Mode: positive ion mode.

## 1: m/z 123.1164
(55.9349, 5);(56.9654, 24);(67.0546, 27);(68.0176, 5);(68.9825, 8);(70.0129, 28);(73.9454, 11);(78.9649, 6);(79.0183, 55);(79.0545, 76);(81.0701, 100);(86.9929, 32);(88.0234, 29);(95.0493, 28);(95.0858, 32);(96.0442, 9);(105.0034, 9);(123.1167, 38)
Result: The ion is C9H15+. A better scan would help confirm this. Confidence 0.97. Eluted at 269 s.
Annotated peaks: 67.0546 = C5H7+ loss of C4H8 | 79.0545 = C6H7+ loss of C3H8 | 81.0701 = C6H9+ loss of C3H6 | 95.0858 = C7H11+ loss of C2H4 | 123.1167 = precursor

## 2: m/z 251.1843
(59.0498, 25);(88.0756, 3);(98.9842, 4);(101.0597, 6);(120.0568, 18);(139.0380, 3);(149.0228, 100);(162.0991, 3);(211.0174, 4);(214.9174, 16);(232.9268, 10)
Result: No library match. Formula: undetermined. By mass alone: 59.0498 C3H7O+. Eluted at 262 s.

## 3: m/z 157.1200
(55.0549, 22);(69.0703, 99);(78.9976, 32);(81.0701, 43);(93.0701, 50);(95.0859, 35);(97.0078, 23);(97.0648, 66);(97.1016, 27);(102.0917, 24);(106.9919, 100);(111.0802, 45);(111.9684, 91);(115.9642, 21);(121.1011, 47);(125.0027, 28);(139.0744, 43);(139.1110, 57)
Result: The ion is C9H17O2+. Confidence 0.92. Eluted at 269 s.
Annotated peaks: 55.0549 = C4H7+ | 69.0703 = C5H9+ loss of C4H8O2 | 81.0701 = C6H9+ loss of C3H8O2 | 93.0701 = C7H9+ loss of C2H8O2 | 95.0859 = C7H11+ loss of C2H6O2 | 97.0648 = C6H9O+ loss of C3H8O | 97.1016 = C7H13+ loss of C2H4O2 | 111.0802 = C7H11O+ loss of C2H6O | 121.1011 = C9H13+ loss of 2 H2O | 139.1110 = C9H15O+ loss of H2O

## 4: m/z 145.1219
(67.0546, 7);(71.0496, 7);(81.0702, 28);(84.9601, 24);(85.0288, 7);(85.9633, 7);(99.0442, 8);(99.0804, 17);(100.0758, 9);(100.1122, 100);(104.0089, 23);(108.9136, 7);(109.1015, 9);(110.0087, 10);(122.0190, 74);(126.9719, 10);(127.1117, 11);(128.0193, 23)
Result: Ion C8H17O2+, likely [M+H]+ of C8H16O2; structure open. Much of the strong signal is not assigned to this ion. Eluted at 266 s.

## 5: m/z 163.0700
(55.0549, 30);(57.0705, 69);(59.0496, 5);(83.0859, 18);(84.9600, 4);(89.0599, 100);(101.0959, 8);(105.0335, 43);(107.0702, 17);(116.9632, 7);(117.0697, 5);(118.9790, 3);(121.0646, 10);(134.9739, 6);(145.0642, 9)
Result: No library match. Formula: undetermined. By mass alone: 107.0702 C4H11O3+, 89.0599 C4H9O2+. Often a marker: 89.0599 (polyethylene glycol unit); isomers are possible. Eluted at 262 s.

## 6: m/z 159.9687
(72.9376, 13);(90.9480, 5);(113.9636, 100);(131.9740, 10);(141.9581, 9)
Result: Reads as inorganic or metal-containing ion. Confidence 0.80. Eluted at 274 s.

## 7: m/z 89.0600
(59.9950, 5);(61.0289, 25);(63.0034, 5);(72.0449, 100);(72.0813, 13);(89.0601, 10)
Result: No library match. Formula: undetermined. Precursor loses C2H4 to 61.0289. By mass alone: 61.0289 C2H5O2+. Eluted at 271 s.

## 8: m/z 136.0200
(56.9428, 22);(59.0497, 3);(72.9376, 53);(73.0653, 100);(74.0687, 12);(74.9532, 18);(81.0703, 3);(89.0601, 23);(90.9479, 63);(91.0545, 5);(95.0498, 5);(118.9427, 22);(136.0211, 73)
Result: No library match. Formula: undetermined. Eluted at 272 s.

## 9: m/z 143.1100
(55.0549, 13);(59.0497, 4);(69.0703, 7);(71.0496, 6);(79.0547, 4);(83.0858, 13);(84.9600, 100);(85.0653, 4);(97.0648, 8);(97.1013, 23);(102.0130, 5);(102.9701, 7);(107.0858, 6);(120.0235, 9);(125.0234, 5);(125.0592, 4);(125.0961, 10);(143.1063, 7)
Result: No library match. Formula: undetermined. Eluted at 263 s.

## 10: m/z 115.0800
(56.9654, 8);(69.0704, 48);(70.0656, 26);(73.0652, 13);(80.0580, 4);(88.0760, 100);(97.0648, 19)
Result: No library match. Formula: undetermined. Eluted at 272 s.

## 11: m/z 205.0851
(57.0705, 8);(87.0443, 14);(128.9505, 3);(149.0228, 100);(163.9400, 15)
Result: Tentatively Monobutyl phthalate, CCCCOC(=O)c1ccccc1C(=O)O (C12H14O4, [M+H-H2O]+). Confidence 0.64. Eluted at 268 s.
Candidates for C12H14O4 [M+H-H2O]+, with the chance of each: Monobutyl phthalate, CCCCOC(=O)c1ccccc1C(=O)O, p=0.64 | none of these, p=0.36
Annotated peaks: 57.0705 = C4H9+ | 87.0443 = C4H7O2+ | 149.0228 = C8H5O3+ loss of C4H8

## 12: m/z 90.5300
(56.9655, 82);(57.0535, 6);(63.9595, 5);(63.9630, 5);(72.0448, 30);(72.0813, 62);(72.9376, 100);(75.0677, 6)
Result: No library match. Formula: undetermined. Eluted at 265 s.

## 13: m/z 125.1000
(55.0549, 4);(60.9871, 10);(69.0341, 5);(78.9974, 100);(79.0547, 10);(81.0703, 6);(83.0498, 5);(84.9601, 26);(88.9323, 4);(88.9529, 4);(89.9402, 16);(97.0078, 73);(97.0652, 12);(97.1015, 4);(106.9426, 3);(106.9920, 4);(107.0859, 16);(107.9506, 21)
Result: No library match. Formula: undetermined. Eluted at 266 s.

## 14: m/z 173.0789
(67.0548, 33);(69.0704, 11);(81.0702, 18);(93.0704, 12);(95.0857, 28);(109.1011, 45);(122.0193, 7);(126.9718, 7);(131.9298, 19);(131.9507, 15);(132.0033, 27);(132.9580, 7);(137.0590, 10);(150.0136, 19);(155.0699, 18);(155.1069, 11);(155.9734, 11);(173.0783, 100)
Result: Ion formula probably C6H14NaO4+. The call may need more than this one scan. Eluted at 277 s.

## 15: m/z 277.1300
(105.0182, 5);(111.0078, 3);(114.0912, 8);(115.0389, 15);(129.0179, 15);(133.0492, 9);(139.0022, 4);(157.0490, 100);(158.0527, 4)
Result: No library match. Formula: undetermined. By mass alone: 115.0389 C5H7O3+, 114.0912 C6H12NO+. Eluted at 266 s.

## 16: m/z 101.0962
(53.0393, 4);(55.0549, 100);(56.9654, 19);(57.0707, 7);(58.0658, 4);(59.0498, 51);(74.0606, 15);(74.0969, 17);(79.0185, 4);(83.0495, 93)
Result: Ion C6H13O+, likely [M+H]+ of C6H12O; structure open. A better scan would help confirm this. Confidence 0.90. Eluted at 271 s.
Candidates for C6H12O [M+H]+, with the chance of each: 3-Hexen-1-ol, CCC=CCCO, p=0.24 | 1-hexen-3-ol, C=CC(O)CCC, p=0.06 | Methyl isobutyl ketone, CC(=O)CC(C)C, p=0.06 | 3-Methyl-1-penten-3-ol, C=CC(C)(O)CC, p=0.05 | none of these, p=0.59
Annotated peaks: 53.0393 = C4H5+ loss of C2H8O | 55.0549 = C4H7+ loss of C2H6O | 57.0707 = C4H9+ loss of C2H4O | 59.0498 = C3H7O+ loss of C3H6

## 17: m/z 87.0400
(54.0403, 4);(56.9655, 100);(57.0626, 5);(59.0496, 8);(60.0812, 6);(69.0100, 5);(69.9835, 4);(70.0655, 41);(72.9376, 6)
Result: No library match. Formula: undetermined. Eluted at 266 s.

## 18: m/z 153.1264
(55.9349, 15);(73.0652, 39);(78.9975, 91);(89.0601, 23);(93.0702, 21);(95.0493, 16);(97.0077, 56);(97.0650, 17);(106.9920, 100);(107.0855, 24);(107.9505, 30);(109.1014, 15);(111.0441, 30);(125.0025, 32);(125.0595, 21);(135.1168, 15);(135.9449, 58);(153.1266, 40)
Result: Ion C10H17O+, likely [M+H]+ of C10H16O; structure open. Much of the strong signal is not assigned to this ion. Eluted at 264 s.

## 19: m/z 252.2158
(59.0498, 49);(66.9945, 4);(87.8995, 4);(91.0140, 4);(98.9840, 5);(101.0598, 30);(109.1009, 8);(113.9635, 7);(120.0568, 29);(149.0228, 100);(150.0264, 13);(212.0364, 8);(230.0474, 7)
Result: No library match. Formula: undetermined. Eluted at 273 s.

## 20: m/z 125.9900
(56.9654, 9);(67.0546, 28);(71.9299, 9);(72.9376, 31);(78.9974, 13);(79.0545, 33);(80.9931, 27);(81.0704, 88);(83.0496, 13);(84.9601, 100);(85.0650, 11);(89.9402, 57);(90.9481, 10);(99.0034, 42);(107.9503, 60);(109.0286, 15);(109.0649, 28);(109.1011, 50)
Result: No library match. Formula: undetermined. Eluted at 269 s.

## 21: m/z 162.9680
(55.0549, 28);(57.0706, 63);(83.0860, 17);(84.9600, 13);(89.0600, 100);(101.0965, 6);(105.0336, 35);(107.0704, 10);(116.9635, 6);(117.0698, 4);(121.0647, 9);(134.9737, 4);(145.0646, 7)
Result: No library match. Formula: undetermined. Eluted at 270 s.

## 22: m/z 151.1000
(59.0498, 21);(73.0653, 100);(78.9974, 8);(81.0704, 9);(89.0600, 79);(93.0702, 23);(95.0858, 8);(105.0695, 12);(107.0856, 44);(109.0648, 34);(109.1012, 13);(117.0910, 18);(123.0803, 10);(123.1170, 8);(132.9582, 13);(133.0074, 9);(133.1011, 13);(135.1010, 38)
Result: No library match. Formula: undetermined. By mass alone: 123.0803 C8H11O+, 109.1012 C8H13+, 109.0648 C7H9O+, 107.0856 C8H11+, 105.0695 C8H9+, 95.0858 C7H11+, 93.0702 C7H9+, 81.0704 C6H9+. Eluted at 267 s.

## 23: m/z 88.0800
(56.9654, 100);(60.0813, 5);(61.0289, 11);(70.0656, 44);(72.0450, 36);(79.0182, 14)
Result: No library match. Formula: undetermined. Eluted at 265 s.

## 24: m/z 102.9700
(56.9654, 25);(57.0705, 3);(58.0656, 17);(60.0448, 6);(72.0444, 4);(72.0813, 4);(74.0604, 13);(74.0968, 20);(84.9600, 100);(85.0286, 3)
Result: Reads as inorganic or metal-containing ion. A better scan would help confirm this. Confidence 0.78. Eluted at 272 s.

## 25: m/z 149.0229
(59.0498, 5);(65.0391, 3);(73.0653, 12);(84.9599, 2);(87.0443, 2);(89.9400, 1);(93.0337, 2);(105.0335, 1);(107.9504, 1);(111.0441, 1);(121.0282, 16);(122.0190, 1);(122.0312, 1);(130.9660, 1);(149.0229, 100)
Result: The ion is C8H5O3+. May be an in-source fragment. Eluted at 266 s.

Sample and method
The study covers: Bacteria, Fungi
Acquired on: Q Exactive Plus
Material: building material coupon swab
Setting: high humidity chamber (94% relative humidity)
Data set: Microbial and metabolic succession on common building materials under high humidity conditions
Tags: metabolomics, built environment
